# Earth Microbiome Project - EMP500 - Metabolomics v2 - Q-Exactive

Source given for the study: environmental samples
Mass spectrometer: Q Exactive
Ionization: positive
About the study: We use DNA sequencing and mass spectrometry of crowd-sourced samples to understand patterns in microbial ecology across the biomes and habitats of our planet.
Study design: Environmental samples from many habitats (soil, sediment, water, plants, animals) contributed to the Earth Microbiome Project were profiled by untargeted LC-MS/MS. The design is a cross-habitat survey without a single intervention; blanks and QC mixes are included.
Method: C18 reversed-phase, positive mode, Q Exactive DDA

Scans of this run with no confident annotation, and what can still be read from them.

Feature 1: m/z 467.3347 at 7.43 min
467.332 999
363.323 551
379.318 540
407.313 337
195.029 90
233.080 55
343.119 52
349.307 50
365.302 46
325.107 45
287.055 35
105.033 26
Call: Likely formula C25H48O6 ([M+Na]+, ion C25H48NaO6+). Estimated probability 0.85.
Peak assignments: m/z 467.332 C25H48NaO6+ (precursor); m/z 407.313 C23H44NaO4+ (C2H4O2 lost); m/z 379.318 C22H44NaO3+ (C3H4O3 lost); m/z 365.302 C21H42NaO3+; m/z 363.323 C22H44NaO2+; m/z 349.307 C21H42NaO2+; m/z 105.033 C7H5O+

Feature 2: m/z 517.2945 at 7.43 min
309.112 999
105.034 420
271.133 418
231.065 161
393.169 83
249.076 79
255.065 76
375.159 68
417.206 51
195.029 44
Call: Likely formula C33H40O5 ([M+H]+, ion C33H41O5+). Estimated probability 0.80.
Peak assignments: m/z 417.206 C27H29O4+; m/z 393.169 C24H25O5+; m/z 375.159 C24H23O4+; m/z 309.112 C19H17O4+; m/z 271.133 C17H19O3+; m/z 255.065 C15H11O4+; m/z 249.076 C13H13O5+; m/z 231.065 C13H11O4+; m/z 195.029 C9H7O5+; m/z 105.034 C7H5O+

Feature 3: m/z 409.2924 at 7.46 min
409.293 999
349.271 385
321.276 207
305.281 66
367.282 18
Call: Best ion formula, uncertain: C22H42NaO5+. Estimated probability 0.83.
Peak assignments: m/z 409.293 C22H42NaO5+ (precursor); m/z 367.282 C20H40NaO4+ (C2H2O lost); m/z 349.271 C20H38NaO3+ (C2H4O2 lost); m/z 321.276 C19H38NaO2+ (C3H4O3 lost); m/z 305.281 C19H38NaO+

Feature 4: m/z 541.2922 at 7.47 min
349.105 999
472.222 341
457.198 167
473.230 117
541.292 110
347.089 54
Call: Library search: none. Candidate ion formulas, none certain: C28H46O8P+, score 0.53; C33H42NaO5+, score 0.11. The first would be C28H45O8P as [M+H]+. Assuming C28H46O8P+: assigned ions: 473.230 C23H38O8P+, 457.198 C22H34O8P+, 349.105 C14H22O8P+, 347.089 C14H20O8P+. Mass differences fit C5H8 to 473.230.

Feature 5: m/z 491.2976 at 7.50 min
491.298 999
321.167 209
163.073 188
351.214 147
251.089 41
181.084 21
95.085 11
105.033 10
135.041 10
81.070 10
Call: Best ion formula, uncertain: C26H44NaO7+. A better scan would help confirm this. Estimated probability 0.79.
Peak assignments: m/z 491.298 C26H44NaO7+ (precursor); m/z 351.214 C18H32NaO5+; m/z 321.167 C16H26NaO5+; m/z 251.089 C11H16NaO5+; m/z 181.084 C8H14NaO3+; m/z 163.073 C8H12NaO2+; m/z 135.041 C6H8NaO2+; m/z 105.033 C7H5O+; m/z 95.085 C7H11+; m/z 81.070 C6H9+

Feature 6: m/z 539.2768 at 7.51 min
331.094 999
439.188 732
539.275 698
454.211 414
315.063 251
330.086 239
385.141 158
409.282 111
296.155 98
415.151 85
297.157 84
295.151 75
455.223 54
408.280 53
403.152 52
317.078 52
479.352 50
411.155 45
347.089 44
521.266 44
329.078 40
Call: Best ion formula, uncertain: C33H40NaO5+. Another ion of the same compound would help confirm this. Estimated probability 0.85.
Peak assignments: m/z 539.275 C33H40NaO5+ (precursor); m/z 521.266 C33H38NaO4+ (H2O lost); m/z 455.223 C30H31O4+ (C3H9NaO lost); m/z 454.211 C28H31NaO4+•; m/z 439.188 C27H28NaO4+; m/z 415.151 C24H24NaO5+; m/z 403.152 C23H24NaO5+; m/z 385.141 C23H22NaO4+; m/z 347.089 C19H16NaO5+; m/z 331.094 C19H16NaO4+; m/z 330.086 C19H15NaO4+•; m/z 329.078 C19H14NaO4+; m/z 317.078 C18H14NaO4+; m/z 315.063 C18H12NaO4+; m/z 295.151 C14H24NaO5+

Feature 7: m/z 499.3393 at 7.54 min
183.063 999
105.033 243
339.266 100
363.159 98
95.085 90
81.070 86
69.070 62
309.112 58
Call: Likely formula C29H48O5 ([M+Na]+, ion C29H48NaO5+). A better scan would help confirm this. Estimated probability 0.71.
Peak assignments: m/z 339.266 C22H36NaO+; m/z 183.063 C7H12NaO4+; m/z 105.033 C7H5O+; m/z 95.085 C7H11+; m/z 81.070 C6H9+; m/z 69.070 C5H9+

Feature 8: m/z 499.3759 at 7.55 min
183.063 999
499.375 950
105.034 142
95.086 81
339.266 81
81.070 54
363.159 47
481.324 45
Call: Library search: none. Candidate ion formulas, none certain: C30H52NaO4+, score 0.10. Small ions: 95.086 C7H11+, 81.070 C6H9+.
